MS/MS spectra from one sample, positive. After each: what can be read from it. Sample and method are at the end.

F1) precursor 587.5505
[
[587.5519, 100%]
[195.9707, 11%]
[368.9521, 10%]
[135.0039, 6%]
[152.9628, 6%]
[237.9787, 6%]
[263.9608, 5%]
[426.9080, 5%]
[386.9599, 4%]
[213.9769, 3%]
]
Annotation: The ion is C36H72N2NaO2+. Another ion of the same compound would help confirm this. It comes off at 781 s.

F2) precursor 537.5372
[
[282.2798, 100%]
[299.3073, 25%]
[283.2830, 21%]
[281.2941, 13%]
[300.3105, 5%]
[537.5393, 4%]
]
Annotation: Tentatively N-[2-(hexadecanoylamino)ethyl]hexadecanamide, CCCCCCCCCCCCCCCC(=O)NCCNC(=O)CCCCCCCCCCCCCCC or a related isomer (C34H68N2O2, [M+H]+). Likely class: Fatty Acyls. It comes off at 716 s.
Assigned peaks: 537.5393: C34H69N2O2+ precursor; 299.3073: C18H39N2O+; 282.2798: C18H36NO+; 281.2941: C18H37N2+
Chance of each structure for C34H68N2O2 [M+H]+: N-[2-(hexadecanoylamino)ethyl]hexadecanamide, CCCCCCCCCCCCCCCC(=O)NCCNC(=O)CCCCCCCCCCCCCCC 0.68; not listed 0.32

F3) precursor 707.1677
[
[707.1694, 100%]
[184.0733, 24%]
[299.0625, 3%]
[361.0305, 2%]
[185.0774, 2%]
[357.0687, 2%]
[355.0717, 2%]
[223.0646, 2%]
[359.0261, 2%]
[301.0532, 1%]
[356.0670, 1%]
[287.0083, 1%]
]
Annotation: Likely siloxane background ion. This scan alone may not settle the call. It comes off at 600 s.

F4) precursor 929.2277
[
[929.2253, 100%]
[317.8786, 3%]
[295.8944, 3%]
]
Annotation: Likely siloxane background ion. This scan alone may not settle the call. It comes off at 682 s.

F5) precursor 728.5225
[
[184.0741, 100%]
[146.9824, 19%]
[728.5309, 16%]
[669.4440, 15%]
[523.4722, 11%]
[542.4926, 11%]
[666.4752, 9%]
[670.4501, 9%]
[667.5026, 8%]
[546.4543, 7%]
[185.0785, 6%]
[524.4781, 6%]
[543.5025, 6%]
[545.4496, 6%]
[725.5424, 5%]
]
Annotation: Tentative composition C38H76NNaO8P+. Likely class: Glycerophospholipids. This scan alone may not settle the call. It comes off at 480 s.
Assigned peaks: 669.4440: C35H67NaO8P+ (C3H9N lost); 667.5026: C37H73NaO6P+ (CH3NO2 lost); 146.9824: C2H5NaO4P+

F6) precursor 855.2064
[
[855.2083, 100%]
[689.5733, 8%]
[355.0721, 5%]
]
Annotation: Likely siloxane background ion. This scan alone may not settle the call. It comes off at 654 s.

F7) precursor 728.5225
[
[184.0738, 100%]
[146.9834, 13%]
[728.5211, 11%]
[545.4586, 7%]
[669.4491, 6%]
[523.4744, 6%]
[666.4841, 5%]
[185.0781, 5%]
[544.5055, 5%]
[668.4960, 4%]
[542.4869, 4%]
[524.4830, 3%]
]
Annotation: Likely formula C40H74NO8P ([M+H]+, ion C40H75NO8P+). Likely class: Glycerophospholipids. It comes off at 511 s.
Assigned peaks: 728.5211: C40H75NO8P+ precursor; 669.4491: C37H66O8P+ (C3H9N lost); 666.4841: C38H69NO6P+ (C2H6O2 lost); 545.4586: C35H61O4+ (C5H14NO4P lost); 184.0738: C5H15NO4P+; 146.9834: C4H4O4P+

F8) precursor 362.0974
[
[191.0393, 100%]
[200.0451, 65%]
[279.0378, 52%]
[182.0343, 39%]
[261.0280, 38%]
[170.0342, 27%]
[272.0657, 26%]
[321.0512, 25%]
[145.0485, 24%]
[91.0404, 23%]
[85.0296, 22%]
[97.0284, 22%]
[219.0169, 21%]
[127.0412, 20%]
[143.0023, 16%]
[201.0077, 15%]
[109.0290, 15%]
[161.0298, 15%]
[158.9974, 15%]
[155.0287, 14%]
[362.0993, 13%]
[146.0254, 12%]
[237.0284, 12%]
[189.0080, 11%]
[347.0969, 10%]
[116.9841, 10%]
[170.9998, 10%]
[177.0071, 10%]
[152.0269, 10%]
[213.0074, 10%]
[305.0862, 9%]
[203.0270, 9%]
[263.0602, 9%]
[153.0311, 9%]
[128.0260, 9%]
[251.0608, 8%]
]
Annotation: Losses from the precursor: C6H10O5 to 200.0451, C6H12O6 to 182.0343. It comes off at 14 s.

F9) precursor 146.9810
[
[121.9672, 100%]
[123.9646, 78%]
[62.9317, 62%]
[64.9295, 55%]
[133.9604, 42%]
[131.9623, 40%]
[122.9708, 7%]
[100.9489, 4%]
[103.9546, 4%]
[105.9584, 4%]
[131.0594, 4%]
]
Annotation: Likely inorganic or metal-containing ion. It comes off at 788 s.

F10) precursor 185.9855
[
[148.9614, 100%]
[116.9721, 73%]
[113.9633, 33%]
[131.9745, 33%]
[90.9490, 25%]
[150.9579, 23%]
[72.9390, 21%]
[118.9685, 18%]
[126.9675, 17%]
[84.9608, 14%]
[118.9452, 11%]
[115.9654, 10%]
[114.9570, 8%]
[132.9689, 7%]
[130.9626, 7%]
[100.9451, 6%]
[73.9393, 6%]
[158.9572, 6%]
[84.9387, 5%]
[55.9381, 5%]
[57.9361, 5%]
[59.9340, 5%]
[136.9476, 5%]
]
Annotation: Likely inorganic or metal-containing ion. It comes off at 801 s.

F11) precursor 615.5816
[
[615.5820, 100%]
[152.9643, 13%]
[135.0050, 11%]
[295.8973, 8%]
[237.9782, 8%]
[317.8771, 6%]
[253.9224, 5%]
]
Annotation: Likely inorganic or metal-containing ion. It comes off at 735 s.

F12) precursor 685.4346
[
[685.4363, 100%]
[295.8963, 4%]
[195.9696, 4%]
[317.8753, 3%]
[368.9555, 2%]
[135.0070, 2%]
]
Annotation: The ion is C42H63NaO4P+. Another ion of the same compound would help confirm this. It comes off at 704 s.

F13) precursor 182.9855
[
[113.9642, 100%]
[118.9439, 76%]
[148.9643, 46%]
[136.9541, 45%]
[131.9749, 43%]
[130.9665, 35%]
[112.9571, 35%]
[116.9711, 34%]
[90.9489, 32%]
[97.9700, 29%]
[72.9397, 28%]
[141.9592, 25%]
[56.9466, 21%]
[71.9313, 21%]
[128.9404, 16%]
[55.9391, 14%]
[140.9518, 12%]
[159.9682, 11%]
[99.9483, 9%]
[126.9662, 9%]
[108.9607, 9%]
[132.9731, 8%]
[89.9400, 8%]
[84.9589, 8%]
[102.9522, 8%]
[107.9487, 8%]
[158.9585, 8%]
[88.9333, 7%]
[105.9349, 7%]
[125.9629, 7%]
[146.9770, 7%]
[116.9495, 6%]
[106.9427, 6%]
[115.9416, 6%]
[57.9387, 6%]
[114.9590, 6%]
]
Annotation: Likely inorganic or metal-containing ion. It comes off at 799 s.

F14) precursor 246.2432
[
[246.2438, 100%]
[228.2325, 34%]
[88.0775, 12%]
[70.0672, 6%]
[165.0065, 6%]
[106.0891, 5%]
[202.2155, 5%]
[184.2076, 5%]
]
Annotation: The ion is C14H32NO2+. This scan alone may not settle the call. It comes off at 301 s.

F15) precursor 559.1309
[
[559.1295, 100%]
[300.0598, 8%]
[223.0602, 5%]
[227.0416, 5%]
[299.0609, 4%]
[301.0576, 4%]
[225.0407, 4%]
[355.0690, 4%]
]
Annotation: Likely siloxane background ion. This scan alone may not settle the call. It comes off at 535 s.

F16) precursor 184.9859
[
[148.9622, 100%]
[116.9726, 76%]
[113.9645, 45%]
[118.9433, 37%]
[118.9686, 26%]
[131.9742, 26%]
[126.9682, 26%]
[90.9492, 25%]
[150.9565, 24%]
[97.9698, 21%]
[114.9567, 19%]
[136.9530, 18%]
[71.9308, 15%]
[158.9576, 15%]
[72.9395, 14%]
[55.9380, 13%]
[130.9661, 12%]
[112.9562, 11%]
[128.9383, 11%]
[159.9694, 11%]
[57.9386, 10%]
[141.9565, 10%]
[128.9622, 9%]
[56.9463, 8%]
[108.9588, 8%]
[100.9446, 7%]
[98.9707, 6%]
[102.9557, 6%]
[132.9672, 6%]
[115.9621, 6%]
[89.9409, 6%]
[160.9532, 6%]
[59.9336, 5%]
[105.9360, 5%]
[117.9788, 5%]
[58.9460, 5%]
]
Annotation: Likely inorganic or metal-containing ion. It comes off at 797 s.

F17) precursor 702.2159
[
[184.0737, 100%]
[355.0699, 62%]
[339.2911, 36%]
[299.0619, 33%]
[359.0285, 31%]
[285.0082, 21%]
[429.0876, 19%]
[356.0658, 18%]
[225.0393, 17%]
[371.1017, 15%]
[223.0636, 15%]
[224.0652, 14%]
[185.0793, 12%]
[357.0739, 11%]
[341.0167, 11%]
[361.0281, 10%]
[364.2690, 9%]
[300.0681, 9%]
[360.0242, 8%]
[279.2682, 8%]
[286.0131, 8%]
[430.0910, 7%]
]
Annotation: Likely siloxane background ion. It comes off at 600 s.

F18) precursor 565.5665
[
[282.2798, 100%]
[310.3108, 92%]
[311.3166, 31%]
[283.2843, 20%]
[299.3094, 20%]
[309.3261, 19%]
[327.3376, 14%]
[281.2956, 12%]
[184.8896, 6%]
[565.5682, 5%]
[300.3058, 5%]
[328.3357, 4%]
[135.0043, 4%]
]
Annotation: Tentatively N-[2-(hexadecanoylamino)ethyl]octadecanamide, CCCCCCCCCCCCCCCCCC(=O)NCCNC(=O)CCCCCCCCCCCCCCC or a related isomer (C36H72N2O2, [M+H]+). Likely class: Fatty Acyls. It comes off at 608 s.
Assigned peaks: 565.5682: C36H73N2O2+ precursor; 327.3376: C20H43N2O+; 310.3108: C20H40NO+; 309.3261: C20H41N2+; 282.2798: C18H36NO+; 281.2956: C18H37N2+
Chance of each structure for C36H72N2O2 [M+H]+: N-[2-(hexadecanoylamino)ethyl]octadecanamide, CCCCCCCCCCCCCCCCCC(=O)NCCNC(=O)CCCCCCCCCCCCCCC 0.43; not listed 0.57

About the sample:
Acquired on: maXis
Method: C18 reverse phase, positive ESI, maXis Impact
Run type: blank
Data set: Sytem wide MS class 2018 Food group 4 milk yogurt
